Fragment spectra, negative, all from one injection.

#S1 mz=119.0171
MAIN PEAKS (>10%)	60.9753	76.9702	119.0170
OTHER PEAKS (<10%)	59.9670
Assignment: Mass differences fit C3H6 to 76.9702. Fragments: 76.9702 CHO2S-, 60.9753 CHOS-. Ion formula probably C4H7O2S-. (p = 0.51) The spectrum may be mixed. It comes off at 542 s. CE 77.

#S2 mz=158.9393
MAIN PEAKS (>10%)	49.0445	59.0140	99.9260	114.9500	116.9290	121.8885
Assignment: Likely inorganic or metal-containing ion. (p = 0.80). It comes off at 541 s. CE 77.

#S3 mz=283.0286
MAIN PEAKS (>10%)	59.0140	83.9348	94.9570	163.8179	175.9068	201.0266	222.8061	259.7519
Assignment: Likely inorganic or metal-containing ion. (p = 0.65). It comes off at 541 s. CE 77.

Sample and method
Instrument: Thermo Orbitrap Exploris 240
Run type: blank
Sample metadata: material: Bacterial cells
Study: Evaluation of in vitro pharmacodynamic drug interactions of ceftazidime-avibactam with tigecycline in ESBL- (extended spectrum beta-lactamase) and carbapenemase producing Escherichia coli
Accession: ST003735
